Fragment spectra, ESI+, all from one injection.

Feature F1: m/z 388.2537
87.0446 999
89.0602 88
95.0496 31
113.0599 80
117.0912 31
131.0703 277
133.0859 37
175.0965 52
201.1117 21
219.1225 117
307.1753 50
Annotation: Tentatively Octaethylene glycol, OCCOCCOCCOCCOCCOCCOCCOCCO or a related isomer (C16H34O9, [M+NH4]+). Class: Organooxygen compounds. (p = 0.66). Retention 4.3 min.
Peak assignments: m/z 87.0446 C4H7O2+; m/z 89.0602 C4H9O2+; m/z 113.0599 C6H9O2+; m/z 131.0703 C6H11O3+; m/z 175.0965 C8H15O4+; m/z 307.1753 C14H27O7+ (C2H11NO2 lost)
Candidates for C16H34O9 [M+NH4]+, with the chance of each: 0.33 Octaethylene glycol, OCCOCCOCCOCCOCCOCCOCCOCCO; 0.67 none of these

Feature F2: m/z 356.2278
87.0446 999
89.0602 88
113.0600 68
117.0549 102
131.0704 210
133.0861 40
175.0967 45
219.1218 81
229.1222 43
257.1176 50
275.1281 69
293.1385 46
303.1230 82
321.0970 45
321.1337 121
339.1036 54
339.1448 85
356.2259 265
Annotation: C15H34NO8+; most likely C15H30O8 as [M+NH4]+. No structure assigned. (p = 0.89). Retention 4.3 min.
Peak assignments: m/z 87.0446 C4H7O2+; m/z 89.0602 C4H9O2+; m/z 113.0600 C6H9O2+; m/z 117.0549 C5H9O3+; m/z 131.0704 C6H11O3+; m/z 175.0967 C8H15O4+; m/z 356.2259 C15H34NO8+ (precursor)

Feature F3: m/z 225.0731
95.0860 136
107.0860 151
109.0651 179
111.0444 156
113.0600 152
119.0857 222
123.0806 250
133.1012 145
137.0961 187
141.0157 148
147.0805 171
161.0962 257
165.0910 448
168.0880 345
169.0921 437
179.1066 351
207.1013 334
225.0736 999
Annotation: Tentative composition C9H14NaO5+. This spectrum alone may not be enough to confirm it. (p = 0.68). Retention 4.4 min.
Peak assignments: m/z 95.0860 C7H11+; m/z 107.0860 C8H11+; m/z 109.0651 C7H9O+; m/z 111.0444 C6H7O2+; m/z 113.0600 C6H9O2+; m/z 141.0157 C4H6NaO4+ (C5H8O lost); m/z 225.0736 C9H14NaO5+ (precursor)

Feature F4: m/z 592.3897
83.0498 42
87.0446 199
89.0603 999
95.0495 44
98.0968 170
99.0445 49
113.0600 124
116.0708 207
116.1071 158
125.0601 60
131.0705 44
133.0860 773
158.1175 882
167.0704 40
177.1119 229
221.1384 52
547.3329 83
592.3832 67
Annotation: Tentative composition C26H58NO13+. Class: Organooxygen compounds. A better scan would help confirm this. (p = 0.76). Retention 4.4 min.
Peak assignments: m/z 83.0498 C5H7O+; m/z 87.0446 C4H7O2+; m/z 89.0603 C4H9O2+; m/z 95.0495 C6H7O+; m/z 99.0445 C5H7O2+; m/z 113.0600 C6H9O2+; m/z 125.0601 C7H9O2+; m/z 131.0705 C6H11O3+; m/z 158.1175 C8H16NO2+; m/z 167.0704 C9H11O3+; m/z 177.1119 C8H17O4+; m/z 221.1384 C10H21O5+; m/z 547.3329 C24H51O13+ (C2H7N lost)

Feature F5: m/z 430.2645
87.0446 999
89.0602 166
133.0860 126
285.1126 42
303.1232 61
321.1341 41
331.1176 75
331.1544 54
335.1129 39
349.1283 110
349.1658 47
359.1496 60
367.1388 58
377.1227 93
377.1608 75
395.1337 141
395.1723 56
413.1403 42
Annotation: C18H40NO10+; most likely C18H36O10 as [M+NH4]+. No structure assigned. A better scan would help confirm this. (p = 0.92). Retention 4.6 min.
Peak assignments: m/z 87.0446 C4H7O2+; m/z 89.0602 C4H9O2+
Candidates for C18H36O10 [M+NH4]+, with the chance of each: 0.09 CC(=O)OCCOCCOCCOCCOCCOCCOCCOCCO (in silico); 0.03 COC(=O)CCOCCOCCOCCOCCOCCOCCOCCO; 0.03 OCCOCCOCCOCCOC=COCCOCCOCCOCCO (in silico); 0.85 none of these

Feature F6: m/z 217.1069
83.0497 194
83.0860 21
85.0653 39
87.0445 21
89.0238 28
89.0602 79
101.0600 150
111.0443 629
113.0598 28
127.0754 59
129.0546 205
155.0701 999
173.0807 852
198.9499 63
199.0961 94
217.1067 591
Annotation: Tentatively Lactone G (AA-DEG), O=C1CCCCC(=O)OCCOCCO1 (C10H16O5, [M+H]+). (p = 0.62). Retention 4.6 min.
Peak assignments: m/z 83.0497 C5H7O+; m/z 89.0602 C4H9O2+; m/z 101.0600 C5H9O2+; m/z 111.0443 C6H7O2+; m/z 127.0754 C7H11O2+ (C3H6O3 lost); m/z 129.0546 C6H9O3+ (C4H8O2 lost); m/z 155.0701 C8H11O3+ (C2H6O2 lost); m/z 173.0807 C8H13O4+ (C2H4O lost); m/z 199.0961 C10H15O4+ (H2O lost); m/z 217.1067 C10H17O5+ (precursor)
Candidates for C10H16O5 [M+H]+, with the chance of each: 0.62 Lactone G (AA-DEG), O=C1CCCCC(=O)OCCOCCO1; 0.38 none of these

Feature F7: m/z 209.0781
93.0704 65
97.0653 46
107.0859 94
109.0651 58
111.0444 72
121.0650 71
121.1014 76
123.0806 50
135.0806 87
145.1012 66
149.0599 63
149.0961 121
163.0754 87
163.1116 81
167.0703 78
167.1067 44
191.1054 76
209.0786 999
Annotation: Tentative composition C9H14NaO4+. (p = 0.58). Retention 4.6 min.
Peak assignments: m/z 93.0704 C7H9+; m/z 97.0653 C6H9O+; m/z 107.0859 C8H11+; m/z 109.0651 C7H9O+; m/z 111.0444 C6H7O2+ (C3H7NaO2 lost); m/z 121.0650 C8H9O+ (CH5NaO3 lost); m/z 135.0806 C9H11O+ (H3NaO3 lost); m/z 149.0599 C9H9O2+ (H5NaO2 lost); m/z 167.0703 C9H11O3+ (H3NaO lost); m/z 209.0786 C9H14NaO4+ (precursor)

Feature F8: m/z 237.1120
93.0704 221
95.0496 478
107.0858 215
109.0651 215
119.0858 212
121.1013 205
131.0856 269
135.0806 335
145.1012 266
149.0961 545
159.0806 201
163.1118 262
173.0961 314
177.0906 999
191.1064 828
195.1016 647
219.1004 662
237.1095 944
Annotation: Mass differences fit C2H2O to 195.1016, CH2O2 to 191.1064, C2H4O2 to 177.0906, CH2O2 + H2O to 173.0961. Fragments with one fitting formula: 173.0961 C12H13O+, 163.1118 C11H15O+, 149.0961 C10H13O+, 145.1012 C11H13+, 135.0806 C9H11O+, 131.0856 C10H11+, 119.0858 C9H11+, 109.0651 C7H9O+, 107.0858 C8H11+, 95.0496 C6H7O+, 93.0704 C7H9+. Retention 4.7 min.

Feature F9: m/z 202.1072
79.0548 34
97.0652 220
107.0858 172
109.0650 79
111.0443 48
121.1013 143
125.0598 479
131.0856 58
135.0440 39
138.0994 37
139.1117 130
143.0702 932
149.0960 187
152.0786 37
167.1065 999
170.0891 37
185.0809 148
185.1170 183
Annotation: Tentative composition C9H16NO4+. (p = 0.76). Retention 4.7 min.
Peak assignments: m/z 97.0652 C6H9O+; m/z 107.0858 C8H11+ (CH5NO4 lost); m/z 109.0650 C7H9O+ (C2H7NO3 lost); m/z 111.0443 C6H7O2+ (C3H9NO2 lost); m/z 125.0598 C7H9O2+ (C2H7NO2 lost); m/z 143.0702 C7H11O3+ (C2H5NO lost); m/z 185.0809 C9H13O4+ (NH3 lost)

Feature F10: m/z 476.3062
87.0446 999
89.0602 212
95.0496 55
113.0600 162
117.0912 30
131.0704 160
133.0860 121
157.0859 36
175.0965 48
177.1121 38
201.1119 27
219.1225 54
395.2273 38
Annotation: Tentatively decaethylene glycol, OCCOCCOCCOCCOCCOCCOCCOCCOCCOCCO (C20H42O11, [M+NH4]+). Class: Organooxygen compounds. (p = 0.55). Retention 4.7 min.
Peak assignments: m/z 87.0446 C4H7O2+; m/z 89.0602 C4H9O2+; m/z 95.0496 C6H7O+; m/z 113.0600 C6H9O2+; m/z 131.0704 C6H11O3+; m/z 175.0965 C8H15O4+; m/z 219.1225 C10H19O5+
Candidates for C20H42O11 [M+NH4]+, with the chance of each: 0.55 decaethylene glycol, OCCOCCOCCOCCOCCOCCOCCOCCOCCOCCO; 0.03 COC(COCCOCCOCCOCCOCCOCCOCCOCCO)OC; 0.42 none of these

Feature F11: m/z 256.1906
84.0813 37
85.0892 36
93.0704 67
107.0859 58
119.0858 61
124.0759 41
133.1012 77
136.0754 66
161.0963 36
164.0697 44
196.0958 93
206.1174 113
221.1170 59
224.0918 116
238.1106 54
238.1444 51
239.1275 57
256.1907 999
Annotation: Tentative composition C14H26NO3+. A better scan would help confirm this. (p = 0.81). Retention 4.8 min.
Peak assignments: m/z 84.0813 C5H10N+; m/z 93.0704 C7H9+; m/z 107.0859 C8H11+; m/z 119.0858 C9H11+; m/z 124.0759 C7H10NO+; m/z 136.0754 C8H10NO+; m/z 161.0963 C11H13O+ (C3H13NO2 lost); m/z 256.1907 C14H26NO3+ (precursor)

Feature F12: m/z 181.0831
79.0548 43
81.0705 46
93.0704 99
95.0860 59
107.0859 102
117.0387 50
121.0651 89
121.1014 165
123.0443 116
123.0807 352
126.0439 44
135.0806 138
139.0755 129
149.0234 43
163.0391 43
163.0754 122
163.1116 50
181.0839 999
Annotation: Tentative composition C8H14NaO3+. This spectrum alone may not be enough to confirm it. (p = 0.72). Retention 4.8 min.
Peak assignments: m/z 79.0548 C6H7+; m/z 81.0705 C6H9+; m/z 93.0704 C7H9+ (CH5NaO3 lost); m/z 95.0860 C7H11+ (CH3NaO3 lost); m/z 107.0859 C8H11+ (H3NaO3 lost); m/z 121.0651 C8H9O+ (H5NaO2 lost); m/z 139.0755 C8H11O2+ (H3NaO lost); m/z 181.0839 C8H14NaO3+ (precursor)

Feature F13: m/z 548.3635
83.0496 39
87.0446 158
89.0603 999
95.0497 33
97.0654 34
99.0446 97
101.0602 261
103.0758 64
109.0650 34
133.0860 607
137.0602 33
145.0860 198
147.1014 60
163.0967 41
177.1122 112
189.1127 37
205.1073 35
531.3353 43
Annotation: Tentative composition C24H54NO12+. (p = 0.51). Retention 4.8 min.
Peak assignments: m/z 87.0446 C4H7O2+; m/z 89.0603 C4H9O2+; m/z 99.0446 C5H7O2+; m/z 101.0602 C5H9O2+; m/z 103.0758 C5H11O2+; m/z 145.0860 C7H13O3+; m/z 147.1014 C7H15O3+; m/z 163.0967 C7H15O4+; m/z 177.1122 C8H17O4+

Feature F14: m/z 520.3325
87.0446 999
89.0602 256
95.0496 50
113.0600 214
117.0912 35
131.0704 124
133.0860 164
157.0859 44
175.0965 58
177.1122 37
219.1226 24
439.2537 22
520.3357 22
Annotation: [M+NH4]+ of C22H46O12, probably undecaethylene glycol, OCCOCCOCCOCCOCCOCCOCCOCCOCCOCCOCCO. Class: Organooxygen compounds. (p = 0.71). Retention 4.9 min.
Peak assignments: m/z 87.0446 C4H7O2+; m/z 89.0602 C4H9O2+ from *CCOCCO; m/z 95.0496 C6H7O+; m/z 113.0600 C6H9O2+; m/z 131.0704 C6H11O3+; m/z 157.0859 C8H13O3+; m/z 175.0965 C8H15O4+; m/z 520.3357 C22H50NO12+ (precursor)
Candidates for C22H46O12 [M+NH4]+, with the chance of each: 0.71 undecaethylene glycol, OCCOCCOCCOCCOCCOCCOCCOCCOCCOCCOCCO; 0.29 none of these

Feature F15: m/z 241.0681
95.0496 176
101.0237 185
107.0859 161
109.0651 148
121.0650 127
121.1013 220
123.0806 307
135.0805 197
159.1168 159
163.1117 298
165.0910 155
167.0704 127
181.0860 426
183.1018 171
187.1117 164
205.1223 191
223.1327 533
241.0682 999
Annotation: The ion is C9H14NaO6+. A better scan would help confirm this. Retention 4.9 min.

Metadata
Source given for the study: environmental samples
Mass spectrometer: Q Exactive
Time: 20 h
Material: seawater extracted on PPL resin
Storage ph: 2
Setting: coastal seawater pier
Dose: 100 ng
Treatment: xenobiotic mix spike
Title: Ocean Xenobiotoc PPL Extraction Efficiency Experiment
